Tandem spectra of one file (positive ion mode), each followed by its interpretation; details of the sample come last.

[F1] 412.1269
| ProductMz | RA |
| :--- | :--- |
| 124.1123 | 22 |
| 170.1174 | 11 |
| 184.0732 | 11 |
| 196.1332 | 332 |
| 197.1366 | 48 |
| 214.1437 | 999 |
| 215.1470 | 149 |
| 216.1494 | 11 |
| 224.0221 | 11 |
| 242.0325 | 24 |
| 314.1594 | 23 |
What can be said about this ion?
Tentative formulas, best first: C15H26NO10S+ (97% of fragment height). Retention 130 s.

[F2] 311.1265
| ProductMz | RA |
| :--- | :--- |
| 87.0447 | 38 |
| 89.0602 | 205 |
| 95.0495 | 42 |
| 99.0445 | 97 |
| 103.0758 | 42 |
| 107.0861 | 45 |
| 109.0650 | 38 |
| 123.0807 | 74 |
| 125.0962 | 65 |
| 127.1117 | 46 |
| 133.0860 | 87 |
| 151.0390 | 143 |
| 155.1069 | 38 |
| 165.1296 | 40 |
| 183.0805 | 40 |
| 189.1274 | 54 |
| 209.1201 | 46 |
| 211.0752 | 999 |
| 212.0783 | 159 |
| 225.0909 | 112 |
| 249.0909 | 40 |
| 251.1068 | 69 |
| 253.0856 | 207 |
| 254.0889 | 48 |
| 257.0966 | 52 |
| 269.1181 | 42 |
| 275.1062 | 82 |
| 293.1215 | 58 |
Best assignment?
Tentative formulas, best first: C19H19O4+ (83% of fragment height); C11H23N2O6S+ (89% of fragment height). Low-mass fragments fit 99.0445 C5H7O2+, 89.0602 C4H9O2+. Often a marker: 89.0602 (polyethylene glycol unit); isomers are possible. Retention 131 s.

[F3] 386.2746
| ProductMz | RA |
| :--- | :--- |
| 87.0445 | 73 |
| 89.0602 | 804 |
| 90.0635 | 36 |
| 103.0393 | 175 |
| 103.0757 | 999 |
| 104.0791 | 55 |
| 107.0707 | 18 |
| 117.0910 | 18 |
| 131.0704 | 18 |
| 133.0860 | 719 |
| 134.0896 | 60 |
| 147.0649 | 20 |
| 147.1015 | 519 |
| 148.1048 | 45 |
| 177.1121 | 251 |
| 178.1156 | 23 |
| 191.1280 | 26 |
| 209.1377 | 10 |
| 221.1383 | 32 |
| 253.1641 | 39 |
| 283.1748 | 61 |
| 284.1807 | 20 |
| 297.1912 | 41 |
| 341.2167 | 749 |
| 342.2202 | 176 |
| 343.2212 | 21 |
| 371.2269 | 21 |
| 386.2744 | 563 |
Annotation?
Tentative composition C17H40NO8+. Retention 132 s.
Fragment ions: m/z 386.2744 precursor | m/z 341.2167 C15H33O8+ (C2H7N lost) | m/z 297.1912 C13H29O7+ (C4H11NO lost) | m/z 283.1748 C12H27O7+ (C5H13NO lost) | m/z 177.1121 C8H17O4+ | m/z 147.1015 C7H15O3+ | m/z 103.0757 C5H11O2+ | m/z 103.0393 C4H7O3+ | m/z 89.0602 C4H9O2+ | m/z 87.0445 C4H7O2+

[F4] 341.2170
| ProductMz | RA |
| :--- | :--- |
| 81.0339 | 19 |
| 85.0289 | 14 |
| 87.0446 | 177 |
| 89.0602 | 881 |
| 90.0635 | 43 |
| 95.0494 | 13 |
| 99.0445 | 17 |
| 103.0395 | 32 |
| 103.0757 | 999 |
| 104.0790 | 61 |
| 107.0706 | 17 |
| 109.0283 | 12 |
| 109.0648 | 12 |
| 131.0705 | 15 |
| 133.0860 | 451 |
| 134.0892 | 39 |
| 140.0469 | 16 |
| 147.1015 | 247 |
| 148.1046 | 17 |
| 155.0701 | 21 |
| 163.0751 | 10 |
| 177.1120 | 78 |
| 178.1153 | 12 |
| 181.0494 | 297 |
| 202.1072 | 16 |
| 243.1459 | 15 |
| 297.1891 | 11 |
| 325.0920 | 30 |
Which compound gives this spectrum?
Tentatively COCCOCCOCCOCCOCCOCCOCCO (C15H32O8, [M+H]+). Likely class: Organooxygen compounds. Retention 132 s.
Ranked candidates for C15H32O8 [M+H]+: COCCOCCOCCOCCOCCOCCOCCO (0.69) | other (0.31)
Fragment ions: m/z 177.1120 C8H17O4+ (C7H16O4 lost) | m/z 147.1015 C7H15O3+ (C8H18O5 lost) | m/z 103.0757 C5H11O2+ | m/z 89.0602 C4H9O2+ | m/z 87.0446 C4H7O2+

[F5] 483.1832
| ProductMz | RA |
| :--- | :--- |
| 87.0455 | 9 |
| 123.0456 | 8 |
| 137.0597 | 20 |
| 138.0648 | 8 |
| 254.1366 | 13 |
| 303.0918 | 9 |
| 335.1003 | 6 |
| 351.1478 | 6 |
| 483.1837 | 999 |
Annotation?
Tentative composition C21H32NaO11+. Retention 133 s.
Fragment ions: m/z 483.1837 precursor | m/z 303.0918 C9H19O11+ (C12H13Na lost) | m/z 137.0597 C8H9O2+

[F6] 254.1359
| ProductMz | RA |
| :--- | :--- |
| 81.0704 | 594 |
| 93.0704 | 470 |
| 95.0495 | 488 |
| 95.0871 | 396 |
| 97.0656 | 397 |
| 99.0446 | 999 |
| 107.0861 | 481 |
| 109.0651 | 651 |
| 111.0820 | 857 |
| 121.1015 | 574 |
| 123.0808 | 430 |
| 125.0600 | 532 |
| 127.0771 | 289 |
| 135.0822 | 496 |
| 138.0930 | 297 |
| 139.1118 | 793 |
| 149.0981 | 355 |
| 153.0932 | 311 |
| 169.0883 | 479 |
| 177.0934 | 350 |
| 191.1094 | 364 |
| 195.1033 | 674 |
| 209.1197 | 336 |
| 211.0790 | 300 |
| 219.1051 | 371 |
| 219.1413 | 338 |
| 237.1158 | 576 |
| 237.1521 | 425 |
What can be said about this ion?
Low-mass fragments fit 99.0446 C5H7O2+, 97.0656 C6H9O+, 81.0704 C6H9+. Retention 135 s.

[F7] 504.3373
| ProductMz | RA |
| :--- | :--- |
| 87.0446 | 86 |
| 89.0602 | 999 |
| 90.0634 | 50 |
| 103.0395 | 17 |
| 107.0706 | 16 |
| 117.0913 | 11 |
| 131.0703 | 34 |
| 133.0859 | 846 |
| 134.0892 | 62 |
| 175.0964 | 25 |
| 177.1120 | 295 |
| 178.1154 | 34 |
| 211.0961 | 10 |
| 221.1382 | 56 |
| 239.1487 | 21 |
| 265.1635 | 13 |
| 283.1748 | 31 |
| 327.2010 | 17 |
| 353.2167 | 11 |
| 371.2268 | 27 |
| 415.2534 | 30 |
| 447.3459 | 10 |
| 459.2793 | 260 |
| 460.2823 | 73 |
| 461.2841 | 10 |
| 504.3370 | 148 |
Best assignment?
Tentatively CCOCCOCCOCCOCCOCCOCCOCCOCCOCCOCCO (C22H46O11, [M+NH4]+). Likely class: Organooxygen compounds. Retention 136 s.
Ranked candidates for C22H46O11 [M+NH4]+: CCOCCOCCOCCOCCOCCOCCOCCOCCOCCOCCO (0.64) | OCCOCCOCCOCCOCCCCOCCOCCOCCOCCOCCO (0.03) | other (0.33)
Fragment ions: m/z 504.3370 precursor | m/z 459.2793 C20H43O11+ (C2H7N lost) | m/z 221.1382 C10H21O5+ | m/z 177.1120 C8H17O4+ | m/z 89.0602 C4H9O2+ | m/z 87.0446 C4H7O2+

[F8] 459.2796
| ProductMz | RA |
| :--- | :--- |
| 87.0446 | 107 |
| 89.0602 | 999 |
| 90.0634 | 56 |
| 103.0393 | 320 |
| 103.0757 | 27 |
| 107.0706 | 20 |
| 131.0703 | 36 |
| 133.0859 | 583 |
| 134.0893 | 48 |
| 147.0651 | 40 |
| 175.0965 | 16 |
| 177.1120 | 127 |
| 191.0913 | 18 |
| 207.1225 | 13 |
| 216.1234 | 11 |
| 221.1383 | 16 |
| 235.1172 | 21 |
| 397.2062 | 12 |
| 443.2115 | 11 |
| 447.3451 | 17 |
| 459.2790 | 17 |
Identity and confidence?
[M+H]+ of C20H42O11, probably decaethylene glycol, OCCOCCOCCOCCOCCOCCOCCOCCOCCOCCO. Likely class: Organooxygen compounds. Retention 136 s.
Ranked candidates for C20H42O11 [M+H]+: decaethylene glycol, OCCOCCOCCOCCOCCOCCOCCOCCOCCOCCO (0.79) | other (0.21)
Fragment ions: m/z 459.2790 precursor | m/z 177.1120 C8H17O4+ (piece *CCOCCOCCOCCO) | m/z 103.0393 C4H7O3+ | m/z 89.0602 C4H9O2+ (piece *CCOCCO) | m/z 87.0446 C4H7O2+

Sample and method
Sample origin: Homo sapiens
MS platform: Q Exactive
Study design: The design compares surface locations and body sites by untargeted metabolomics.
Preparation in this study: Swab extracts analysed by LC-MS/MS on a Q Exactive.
Area: right
Material: skin swab
Data set: MS Human habitat Group 3
